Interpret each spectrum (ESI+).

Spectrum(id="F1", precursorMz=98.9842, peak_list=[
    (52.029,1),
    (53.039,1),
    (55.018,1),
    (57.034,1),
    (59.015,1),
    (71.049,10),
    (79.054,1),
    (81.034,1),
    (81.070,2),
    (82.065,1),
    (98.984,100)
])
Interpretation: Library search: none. No formula scored well. Retention 1052 s.

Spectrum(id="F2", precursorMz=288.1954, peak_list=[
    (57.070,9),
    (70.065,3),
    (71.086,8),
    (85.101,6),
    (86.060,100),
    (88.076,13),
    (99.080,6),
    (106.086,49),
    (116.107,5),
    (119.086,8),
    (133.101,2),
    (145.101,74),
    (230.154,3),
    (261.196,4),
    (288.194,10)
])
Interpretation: Ion formula probably C18H26NO2+. Retention 1046 s.
Fragment ions: 57.070 C4H9+ | 71.086 C5H11+ | 85.101 C6H13+ | 86.060 C4H8NO+ | 88.076 C4H10NO+ | 99.080 C6H11O+ loss of C12H15NO | 106.086 C4H12NO2+ loss of C14H14 | 116.107 C6H14NO+ loss of C12H12O | 119.086 C9H11+ loss of C9H15NO2 | 145.101 C11H13+ loss of C7H13NO2 | 288.194 C18H26NO2+ precursor

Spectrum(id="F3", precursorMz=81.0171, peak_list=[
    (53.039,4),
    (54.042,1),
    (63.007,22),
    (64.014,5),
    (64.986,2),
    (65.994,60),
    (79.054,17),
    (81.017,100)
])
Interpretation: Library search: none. No formula scored well. Neutral losses: H2O to 63.007. Retention 1052 s.

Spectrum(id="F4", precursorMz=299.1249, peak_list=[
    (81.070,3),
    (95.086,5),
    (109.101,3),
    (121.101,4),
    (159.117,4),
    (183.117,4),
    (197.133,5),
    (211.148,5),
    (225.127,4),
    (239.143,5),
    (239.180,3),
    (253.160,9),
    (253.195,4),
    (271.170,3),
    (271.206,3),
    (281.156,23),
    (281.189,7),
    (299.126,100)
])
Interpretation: The ion is C16H20NaO4+. Another ion of the same compound would help confirm this. Retention 1054 s.
Fragment ions: 81.070 C6H9+ | 95.086 C7H11+ | 109.101 C8H13+ loss of C8H7NaO4 | 121.101 C9H13+ loss of C7H7NaO4 | 159.117 C12H15+ loss of C4H5NaO4 | 183.117 C14H15+ loss of C2H5NaO4 | 197.133 C15H17+ loss of CH3NaO4 | 225.127 C16H17O+ loss of H3NaO3 | 299.126 C16H20NaO4+ precursor

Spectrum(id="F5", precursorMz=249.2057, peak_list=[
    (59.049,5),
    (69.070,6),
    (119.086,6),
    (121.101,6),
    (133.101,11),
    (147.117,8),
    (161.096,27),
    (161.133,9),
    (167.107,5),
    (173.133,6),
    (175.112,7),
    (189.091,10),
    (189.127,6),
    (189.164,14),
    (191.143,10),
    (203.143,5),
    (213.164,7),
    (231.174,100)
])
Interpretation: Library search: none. No formula scored well. Retention 1047 s.

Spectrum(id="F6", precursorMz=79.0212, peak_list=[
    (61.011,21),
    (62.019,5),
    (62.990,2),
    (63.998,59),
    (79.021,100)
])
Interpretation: [M+H]+ of C2H6OS: Dimethyl sulfoxide, C[S+](C)[O-]. Retention 1049 s.
Ranked candidates for C2H6OS [M+H]+: 0.90 Dimethyl sulfoxide, C[S+](C)[O-] | 0.10 something else
Fragment ions: 61.011 C2H5S+ loss of H2O | 79.021 C2H7OS+ precursor

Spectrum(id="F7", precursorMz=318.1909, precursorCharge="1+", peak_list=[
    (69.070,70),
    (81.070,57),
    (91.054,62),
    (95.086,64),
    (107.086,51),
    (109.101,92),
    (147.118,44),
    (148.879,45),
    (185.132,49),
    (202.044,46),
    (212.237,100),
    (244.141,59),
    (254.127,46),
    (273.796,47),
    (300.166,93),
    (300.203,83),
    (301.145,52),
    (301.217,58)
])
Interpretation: Ion formula probably C15H28NO6+. Another ion of the same compound would help confirm this. Retention 1051 s.

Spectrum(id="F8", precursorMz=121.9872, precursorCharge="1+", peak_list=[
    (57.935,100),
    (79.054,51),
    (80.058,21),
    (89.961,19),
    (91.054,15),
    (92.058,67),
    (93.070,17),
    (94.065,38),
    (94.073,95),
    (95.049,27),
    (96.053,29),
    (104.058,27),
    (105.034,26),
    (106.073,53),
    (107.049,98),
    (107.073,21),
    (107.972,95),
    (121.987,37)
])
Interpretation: Likely inorganic or metal-containing ion. A better scan would help confirm this. Retention 1054 s.

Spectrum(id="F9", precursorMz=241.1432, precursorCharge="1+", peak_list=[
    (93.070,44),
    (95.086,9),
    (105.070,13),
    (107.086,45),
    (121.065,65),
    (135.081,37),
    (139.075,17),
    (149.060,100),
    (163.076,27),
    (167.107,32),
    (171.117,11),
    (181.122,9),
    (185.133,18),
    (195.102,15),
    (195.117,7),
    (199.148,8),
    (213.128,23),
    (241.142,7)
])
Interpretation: Likely formula C13H20O4 ([M+H]+, ion C13H21O4+). Retention 1051 s.
Fragment ions: 93.070 C7H9+ loss of C6H12O4 | 95.086 C7H11+ loss of C6H10O4 | 105.070 C8H9+ loss of C5H12O4 | 107.086 C8H11+ loss of C5H10O4 | 121.065 C8H9O+ loss of C5H12O3 | 135.081 C9H11O+ loss of C4H10O3 | 139.075 C8H11O2+ loss of C5H10O2 | 163.076 C10H11O2+ loss of C3H10O2 | 167.107 C10H15O2+ loss of C3H6O2 | 181.122 C11H17O2+ loss of C2H4O2 | 195.102 C11H15O3+ loss of C2H6O | 241.142 C13H21O4+ precursor

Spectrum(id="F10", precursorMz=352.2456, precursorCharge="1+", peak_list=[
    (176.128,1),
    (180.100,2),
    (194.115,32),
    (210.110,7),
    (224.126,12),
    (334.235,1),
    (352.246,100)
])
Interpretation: Ion formula probably C18H35NNaO4+. Another ion of the same compound would help confirm this. Retention 1068 s.
Fragment ions: 180.100 C8H15NNaO2+ loss of C10H20O2 | 194.115 C9H17NNaO2+ loss of C9H18O2 | 210.110 C9H17NNaO3+ loss of C9H18O | 224.126 C10H19NNaO3+ loss of C8H16O | 334.235 C18H33NNaO3+ loss of H2O | 352.246 C18H35NNaO4+ precursor

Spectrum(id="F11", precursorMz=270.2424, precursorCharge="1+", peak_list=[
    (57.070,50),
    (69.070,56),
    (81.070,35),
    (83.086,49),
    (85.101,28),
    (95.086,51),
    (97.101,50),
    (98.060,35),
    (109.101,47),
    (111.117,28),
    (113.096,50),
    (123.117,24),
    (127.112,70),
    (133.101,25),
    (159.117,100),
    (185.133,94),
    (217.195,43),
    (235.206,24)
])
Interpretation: Ion formula probably C16H32NO2+. Another ion of the same compound would help confirm this. Retention 1065 s.
Fragment ions: 57.070 C4H9+ | 69.070 C5H9+ | 81.070 C6H9+ loss of C10H23NO2 | 83.086 C6H11+ loss of C10H21NO2 | 85.101 C6H13+ loss of C10H19NO2 | 95.086 C7H11+ loss of C9H21NO2 | 97.101 C7H13+ loss of C9H19NO2 | 98.060 C5H8NO+ loss of C11H24O | 109.101 C8H13+ loss of C8H19NO2 | 111.117 C8H15+ loss of C8H17NO2 | 113.096 C7H13O+ loss of C9H19NO | 123.117 C9H15+ loss of C7H17NO2 | 127.112 C8H15O+ loss of C8H17NO | 133.101 C10H13+ loss of C6H19NO2 | 217.195 C16H25+ loss of 2 H2O + NH3 | 235.206 C16H27O+ loss of H2O + NH3

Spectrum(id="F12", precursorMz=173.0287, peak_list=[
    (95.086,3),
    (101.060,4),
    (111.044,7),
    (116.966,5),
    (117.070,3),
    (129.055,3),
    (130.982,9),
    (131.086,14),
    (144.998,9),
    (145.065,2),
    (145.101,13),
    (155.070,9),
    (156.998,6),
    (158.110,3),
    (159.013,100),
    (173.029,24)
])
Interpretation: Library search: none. No formula scored well. Fragments with one fitting formula: 111.044 C6H7O2+. Retention 1055 s.

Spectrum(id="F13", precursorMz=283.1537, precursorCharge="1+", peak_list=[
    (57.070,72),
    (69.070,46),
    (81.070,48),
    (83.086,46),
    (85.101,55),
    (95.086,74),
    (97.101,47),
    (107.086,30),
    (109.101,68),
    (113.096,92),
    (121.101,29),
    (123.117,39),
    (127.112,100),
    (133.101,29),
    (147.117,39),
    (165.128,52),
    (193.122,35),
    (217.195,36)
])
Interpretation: Likely formula C15H22O5 ([M+H]+, ion C15H23O5+). Retention 1066 s.
Ranked candidates for C15H22O5 [M+H]+: 0.16 artemisinin, CC1CCC2C(C)C(=O)OC3OC4(C)CCC1C32OO4 | 0.84 something else
Fragment ions: 57.070 C4H9+ | 69.070 C5H9+ | 81.070 C6H9+ | 83.086 C6H11+ | 85.101 C6H13+ loss of C9H10O5 | 95.086 C7H11+ loss of C8H12O5 | 97.101 C7H13+ loss of C8H10O5 | 107.086 C8H11+ loss of C7H12O5 | 109.101 C8H13+ loss of C7H10O5 | 113.096 C7H13O+ loss of C8H10O4 | 121.101 C9H13+ loss of C6H10O5 | 123.117 C9H15+ loss of C6H8O5 | 127.112 C8H15O+ loss of C7H8O4 | 133.101 C10H13+ loss of C5H10O5 | 147.117 C11H15+ loss of C4H8O5 | 165.128 C11H17O+ loss of C4H6O4 | 193.122 C12H17O2+ loss of C3H6O3

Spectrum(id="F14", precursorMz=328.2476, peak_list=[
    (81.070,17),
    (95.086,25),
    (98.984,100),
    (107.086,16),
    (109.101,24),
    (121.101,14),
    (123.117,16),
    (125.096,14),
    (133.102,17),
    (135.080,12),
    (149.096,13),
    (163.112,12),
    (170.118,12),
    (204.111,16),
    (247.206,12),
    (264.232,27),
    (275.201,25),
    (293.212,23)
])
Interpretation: Ion formula probably C18H34NO4+. Retention 1047 s.
Fragment ions: 81.070 C6H9+ | 95.086 C7H11+ | 107.086 C8H11+ | 109.101 C8H13+ | 121.101 C9H13+ | 123.117 C9H15+ | 125.096 C8H13O+ | 133.102 C10H13+ loss of C8H21NO4 | 135.080 C9H11O+ loss of C9H23NO3 | 149.096 C10H13O+ loss of C8H21NO3 | 163.112 C11H15O+ loss of C7H19NO3 | 170.118 C9H16NO2+ loss of C9H18O2 | 247.206 C17H27O+ loss of CH7NO3 | 264.232 C17H30NO+ loss of CH2O2 + H2O | 275.201 C18H27O2+ loss of 2 H2O + NH3 | 293.212 C18H29O3+ loss of H2O + NH3

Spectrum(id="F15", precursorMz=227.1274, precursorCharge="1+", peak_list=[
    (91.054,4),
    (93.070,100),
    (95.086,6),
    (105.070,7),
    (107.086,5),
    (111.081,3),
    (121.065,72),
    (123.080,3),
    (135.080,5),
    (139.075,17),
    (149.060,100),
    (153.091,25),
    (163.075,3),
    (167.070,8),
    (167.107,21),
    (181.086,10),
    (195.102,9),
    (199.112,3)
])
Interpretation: Likely formula C12H18O4 ([M+H]+, ion C12H19O4+). Retention 1044 s.
Fragment ions: 93.070 C7H9+ loss of C5H10O4 | 95.086 C7H11+ loss of C5H8O4 | 105.070 C8H9+ loss of C4H10O4 | 107.086 C8H11+ loss of C4H8O4 | 121.065 C8H9O+ loss of C4H10O3 | 135.080 C9H11O+ loss of C3H8O3 | 139.075 C8H11O2+ loss of C4H8O2 | 149.060 C9H9O2+ loss of C3H10O2 | 153.091 C9H13O2+ loss of C3H6O2 | 167.070 C9H11O3+ loss of C3H8O | 167.107 C10H15O2+ loss of C2H4O2 | 181.086 C10H13O3+ loss of C2H6O | 195.102 C11H15O3+ loss of CH4O

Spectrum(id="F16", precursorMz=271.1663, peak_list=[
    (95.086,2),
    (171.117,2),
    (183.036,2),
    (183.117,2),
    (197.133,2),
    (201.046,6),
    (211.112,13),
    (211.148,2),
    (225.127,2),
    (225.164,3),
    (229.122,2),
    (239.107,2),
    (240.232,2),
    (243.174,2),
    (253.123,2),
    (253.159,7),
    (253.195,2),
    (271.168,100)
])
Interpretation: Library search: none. No formula scored well. Fragments with one fitting formula: 95.086 C7H11+. Retention 1054 s.

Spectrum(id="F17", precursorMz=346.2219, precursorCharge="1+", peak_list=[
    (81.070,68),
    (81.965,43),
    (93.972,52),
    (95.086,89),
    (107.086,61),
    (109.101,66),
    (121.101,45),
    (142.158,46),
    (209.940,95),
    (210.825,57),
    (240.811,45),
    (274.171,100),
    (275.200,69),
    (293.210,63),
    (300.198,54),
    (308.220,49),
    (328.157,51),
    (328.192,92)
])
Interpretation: Ion formula probably C17H32NO6+. The call may need more than this one scan. Retention 1046 s.

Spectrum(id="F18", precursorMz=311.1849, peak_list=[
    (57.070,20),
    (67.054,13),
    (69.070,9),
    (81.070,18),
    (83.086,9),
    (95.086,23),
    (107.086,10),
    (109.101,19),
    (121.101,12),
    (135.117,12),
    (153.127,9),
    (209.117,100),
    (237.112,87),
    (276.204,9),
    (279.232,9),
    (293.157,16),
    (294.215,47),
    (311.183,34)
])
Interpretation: Ion formula probably C17H27O5+. Retention 1057 s.
Fragment ions: 57.070 C4H9+ | 67.054 C5H7+ | 69.070 C5H9+ | 81.070 C6H9+ | 83.086 C6H11+ | 95.086 C7H11+ | 107.086 C8H11+ | 109.101 C8H13+ | 121.101 C9H13+ loss of C8H14O5 | 135.117 C10H15+ loss of C7H12O5 | 153.127 C10H17O+ loss of C7H10O4 | 209.117 C12H17O3+ loss of C5H10O2 | 237.112 C13H17O4+ loss of C4H10O | 311.183 C17H27O5+ precursor

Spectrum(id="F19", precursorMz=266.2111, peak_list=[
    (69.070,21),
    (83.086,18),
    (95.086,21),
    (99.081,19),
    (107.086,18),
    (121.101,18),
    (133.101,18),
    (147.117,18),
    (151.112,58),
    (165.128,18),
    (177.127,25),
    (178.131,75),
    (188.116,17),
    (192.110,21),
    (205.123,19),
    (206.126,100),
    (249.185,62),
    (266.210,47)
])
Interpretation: Ion formula probably C16H28NO2+. Retention 1054 s.
Fragment ions: 69.070 C5H9+ loss of C11H19NO2 | 83.086 C6H11+ loss of C10H17NO2 | 95.086 C7H11+ loss of C9H17NO2 | 99.081 C6H11O+ loss of C10H17NO | 107.086 C8H11+ loss of C8H17NO2 | 121.101 C9H13+ loss of C7H15NO2 | 133.101 C10H13+ loss of C6H15NO2 | 147.117 C11H15+ loss of C5H13NO2 | 151.112 C10H15O+ loss of C6H13NO | 165.128 C11H17O+ loss of C5H11NO | 177.127 C12H17O+ loss of C4H11NO | 249.185 C16H25O2+ loss of NH3 | 266.210 C16H28NO2+ precursor

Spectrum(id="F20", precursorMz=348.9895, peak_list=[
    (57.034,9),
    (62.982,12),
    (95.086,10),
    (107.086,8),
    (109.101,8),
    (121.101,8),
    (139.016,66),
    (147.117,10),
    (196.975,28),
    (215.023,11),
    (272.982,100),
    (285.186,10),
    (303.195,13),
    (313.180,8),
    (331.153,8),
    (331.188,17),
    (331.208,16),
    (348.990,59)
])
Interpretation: [M+Na]+ of C9H18Cl3O4P; probably Tris(1-chloro-2-propyl)phosphate, CC(CCl)OP(=O)(OC(C)CCl)OC(C)CCl or a near isomer. Retention 1043 s.

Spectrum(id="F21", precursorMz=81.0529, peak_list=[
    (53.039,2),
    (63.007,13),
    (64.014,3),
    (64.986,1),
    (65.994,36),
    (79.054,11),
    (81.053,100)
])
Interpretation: Ion formula probably C5H6N+. What was isolated is the M+1 isotope of that ion. Retention 1052 s.

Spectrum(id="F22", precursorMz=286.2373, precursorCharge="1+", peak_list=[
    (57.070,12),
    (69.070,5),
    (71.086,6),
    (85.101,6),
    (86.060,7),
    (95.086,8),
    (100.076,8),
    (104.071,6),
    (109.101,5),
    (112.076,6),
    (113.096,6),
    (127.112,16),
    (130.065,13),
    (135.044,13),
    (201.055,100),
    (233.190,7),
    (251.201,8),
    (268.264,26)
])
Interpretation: The ion is C16H32NO3+. Another ion of the same compound would help confirm this. Retention 1061 s.

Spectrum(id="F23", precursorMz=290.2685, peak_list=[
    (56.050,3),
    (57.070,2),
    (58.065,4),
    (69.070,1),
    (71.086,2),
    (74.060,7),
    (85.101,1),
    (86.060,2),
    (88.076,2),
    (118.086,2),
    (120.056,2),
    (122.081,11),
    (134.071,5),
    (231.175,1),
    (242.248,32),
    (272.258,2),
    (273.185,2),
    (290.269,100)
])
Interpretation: Likely formula C16H35NO3 ([M+H]+, ion C16H36NO3+). Class: Organonitrogen compounds. Retention 1052 s.
Ranked candidates for C16H35NO3 [M+H]+: 0.49 N,N-bis(2-hydroxyethyl)dodecan-1-amine oxide, CCCCCCCCCCCC[N+]([O-])(CCO)CCO | 0.51 something else
Fragment ions: 56.050 C3H6N+ | 57.070 C4H9+ | 58.065 C3H8N+ | 71.086 C5H11+ | 74.060 C3H8NO+ | 86.060 C4H8NO+ | 88.076 C4H10NO+ | 118.086 C5H12NO2+ loss of C11H24O | 122.081 C4H12NO3+ loss of C12H24 | 242.248 C15H32NO+ loss of CH4O2 | 272.258 C16H34NO2+ loss of H2O | 290.269 C16H36NO3+ precursor

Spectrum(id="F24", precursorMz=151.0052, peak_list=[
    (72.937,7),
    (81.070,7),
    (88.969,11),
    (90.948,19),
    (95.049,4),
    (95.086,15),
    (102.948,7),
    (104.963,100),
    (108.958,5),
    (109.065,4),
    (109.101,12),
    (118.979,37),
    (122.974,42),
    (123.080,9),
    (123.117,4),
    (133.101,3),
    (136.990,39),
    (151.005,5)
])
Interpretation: Likely inorganic or metal-containing ion. Retention 1050 s.

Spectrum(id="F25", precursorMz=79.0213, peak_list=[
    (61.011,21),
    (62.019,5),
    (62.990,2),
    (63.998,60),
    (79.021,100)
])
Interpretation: [M+H]+ of C2H6OS: Dimethyl sulfoxide, C[S+](C)[O-]. Retention 1060 s.
Ranked candidates for C2H6OS [M+H]+: 0.90 Dimethyl sulfoxide, C[S+](C)[O-] | 0.10 something else
Fragment ions: 61.011 C2H5S+ loss of H2O | 79.021 C2H7OS+ precursor

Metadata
Instrument: Q Exactive HF
Study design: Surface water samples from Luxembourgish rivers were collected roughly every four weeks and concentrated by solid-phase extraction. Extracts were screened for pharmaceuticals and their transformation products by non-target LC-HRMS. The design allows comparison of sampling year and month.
Setting: river, Luxembourg monitoring
Extract: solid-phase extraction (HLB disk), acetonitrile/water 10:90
Method: LC-HRMS Q Exactive HF, positive mode
Material: river surface water
Title: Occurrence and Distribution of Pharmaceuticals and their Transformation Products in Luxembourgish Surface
